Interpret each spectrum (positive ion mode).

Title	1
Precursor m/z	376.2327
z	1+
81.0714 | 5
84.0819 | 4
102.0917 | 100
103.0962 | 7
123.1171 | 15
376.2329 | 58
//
Tentative formulas, best first: C18H34NO7+ (51% of fragment height). By mass alone: 123.1171 C9H15+, 102.0917 C5H12NO+. RT 1.7 min.

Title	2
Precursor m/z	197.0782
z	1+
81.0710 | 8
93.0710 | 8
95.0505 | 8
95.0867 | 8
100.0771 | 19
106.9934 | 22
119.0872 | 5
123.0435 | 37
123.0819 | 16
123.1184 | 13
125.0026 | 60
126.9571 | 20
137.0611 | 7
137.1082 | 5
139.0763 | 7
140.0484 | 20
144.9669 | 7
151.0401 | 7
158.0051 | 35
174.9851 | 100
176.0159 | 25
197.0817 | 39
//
Best ion formula, uncertain: C8H14NaO4+. Much of the strong signal is not assigned to this ion. RT 1.7 min.

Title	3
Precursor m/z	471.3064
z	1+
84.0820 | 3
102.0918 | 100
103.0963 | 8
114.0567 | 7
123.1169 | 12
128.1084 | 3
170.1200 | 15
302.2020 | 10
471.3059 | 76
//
Tentative formulas, best first: C24H43N2O7+ (34% of fragment height). By mass alone: 123.1169 C9H15+, 102.0918 C5H12NO+. RT 1.7 min.

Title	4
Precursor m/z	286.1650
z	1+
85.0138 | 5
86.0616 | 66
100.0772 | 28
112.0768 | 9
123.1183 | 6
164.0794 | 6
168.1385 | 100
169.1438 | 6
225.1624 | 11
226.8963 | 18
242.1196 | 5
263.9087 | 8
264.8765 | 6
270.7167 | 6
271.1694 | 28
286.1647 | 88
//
Best ion formula, uncertain: C14H24NO5+. This scan alone may not settle the call. RT 1.7 min.

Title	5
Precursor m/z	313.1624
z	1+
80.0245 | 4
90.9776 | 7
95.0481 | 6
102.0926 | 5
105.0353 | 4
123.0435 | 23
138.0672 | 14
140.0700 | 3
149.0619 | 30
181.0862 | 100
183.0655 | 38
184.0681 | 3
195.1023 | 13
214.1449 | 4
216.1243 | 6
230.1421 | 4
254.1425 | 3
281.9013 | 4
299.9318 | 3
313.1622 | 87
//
Best ion formula, uncertain: C14H26NaO6+. This scan alone may not settle the call. Much of the strong signal is not assigned to this ion. RT 1.7 min.

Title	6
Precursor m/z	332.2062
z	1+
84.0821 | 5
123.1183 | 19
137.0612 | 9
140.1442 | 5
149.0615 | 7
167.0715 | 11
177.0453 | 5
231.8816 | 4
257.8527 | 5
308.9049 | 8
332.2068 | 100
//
Best ion formula, uncertain: C16H30NO6+. This scan alone may not settle the call. RT 1.7 min.

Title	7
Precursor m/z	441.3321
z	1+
84.0814 | 6 [C5H10N+]
102.0918 | 100 [C5H12NO+]
103.0950 | 5
123.1171 | 10 [C9H15+]
128.1075 | 4
140.1434 | 12 [C9H18N+]
184.1691 | 4
258.1693 | 5
441.3323 | 81 [precursor]
//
C24H45N2O5+; most likely C24H44N2O5 as [M+H]+. No structure assigned. RT 1.7 min.
Chance of each structure for C24H44N2O5 [M+H]+: CC1(C)CC(OC(=O)CCC(=O)OC2CC(C)(C)N(CCO)C(C)(C)C2)CC(C)(C)N1 (in silico) 0.16 | something else 0.84

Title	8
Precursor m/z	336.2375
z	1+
97.0660 | 21 [C6H9O+]
101.0608 | 21 [C5H9O2+]
102.0917 | 83
115.0038 | 9 [C4H3O4+]
115.0769 | 45
123.0821 | 39
128.1087 | 59
137.9461 | 9
155.0336 | 100 [C7H7O4+ (loss of C9H27NO2)]
160.8045 | 12
163.9085 | 10
184.1716 | 20
206.1538 | 22 [C13H20NO+ (loss of C3H14O5)]
214.7945 | 11
//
The ion is C16H34NO6+. This scan alone may not settle the call. RT 1.7 min.

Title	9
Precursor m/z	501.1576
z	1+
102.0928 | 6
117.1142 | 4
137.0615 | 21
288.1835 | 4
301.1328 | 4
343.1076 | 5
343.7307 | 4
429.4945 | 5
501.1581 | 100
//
The ion is C20H30NaO13+. This scan alone may not settle the call. RT 1.7 min.

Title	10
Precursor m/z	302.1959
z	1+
79.0556 | 15
82.0665 | 13
95.0867 | 4
102.0930 | 34
107.0860 | 25 [C8H11+ (loss of C7H17NO5)]
123.1186 | 14
124.1133 | 7 [C8H14N+ (loss of C7H14O5)]
137.0597 | 100 [C8H9O2+ (loss of C7H19NO3)]
138.0641 | 5
170.1177 | 20 [C9H16NO2+ (loss of C6H12O3)]
226.8965 | 7
253.0969 | 4
267.1578 | 3
//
Best ion formula, uncertain: C15H28NO5+. RT 1.7 min.

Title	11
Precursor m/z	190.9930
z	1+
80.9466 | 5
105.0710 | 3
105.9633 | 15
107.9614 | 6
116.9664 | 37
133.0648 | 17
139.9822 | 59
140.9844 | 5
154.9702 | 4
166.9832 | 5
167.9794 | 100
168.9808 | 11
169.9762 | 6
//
Reads as inorganic or metal-containing ion. RT 1.8 min.

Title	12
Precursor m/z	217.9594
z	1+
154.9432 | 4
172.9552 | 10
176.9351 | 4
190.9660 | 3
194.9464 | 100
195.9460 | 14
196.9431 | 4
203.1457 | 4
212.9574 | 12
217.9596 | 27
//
Reads as inorganic or metal-containing ion. RT 1.8 min.

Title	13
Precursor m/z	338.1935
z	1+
102.0918 | 47 [C5H12NO+]
128.1071 | 23 [C7H14NO+]
134.0111 | 3
155.0316 | 49 [C5H8NaO4+ (loss of C11H21NO)]
156.9695 | 3
184.1716 | 10
206.1518 | 24 [C11H21NNaO+ (loss of C5H8O4)]
216.9828 | 3
238.9593 | 3
272.3141 | 3
282.1988 | 3
306.0694 | 3
338.1934 | 100 [precursor]
//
Best ion formula, uncertain: C16H29NNaO5+. RT 1.8 min.
Chance of each structure for C16H29NO5 [M+Na]+: COC(=O)CCC(=O)OC1CC(C)(C)N(CCO)C(C)(C)C1 (in silico) 0.12 | something else 0.88

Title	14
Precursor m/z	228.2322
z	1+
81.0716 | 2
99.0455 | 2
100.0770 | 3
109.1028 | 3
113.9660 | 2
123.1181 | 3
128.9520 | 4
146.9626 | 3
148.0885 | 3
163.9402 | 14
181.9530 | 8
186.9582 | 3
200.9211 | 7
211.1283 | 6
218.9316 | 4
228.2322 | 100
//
Reads as inorganic or metal-containing ion. This scan alone may not settle the call. RT 1.8 min.

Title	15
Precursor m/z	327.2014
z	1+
89.0602 | 100 [C4H9O2+]
133.0860 | 62 [C6H13O3+ (loss of C8H18O5)]
177.1150 | 14
283.1794 | 3
//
Tentatively heptaethylene glycol, OCCOCCOCCOCCOCCOCCOCCO (C14H30O8, [M+H]+). Class: Organooxygen compounds. RT 1.8 min.
Chance of each structure for C14H30O8 [M+H]+: heptaethylene glycol, OCCOCCOCCOCCOCCOCCOCCO 0.66 | something else 0.34

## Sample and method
Listed for the study as a whole: Homo sapiens, environmental samples
Mass spectrometer: Orbitrap (Q-Exactive)
Study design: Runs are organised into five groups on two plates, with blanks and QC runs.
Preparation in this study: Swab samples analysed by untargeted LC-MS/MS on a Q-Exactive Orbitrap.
Material: swab
Repository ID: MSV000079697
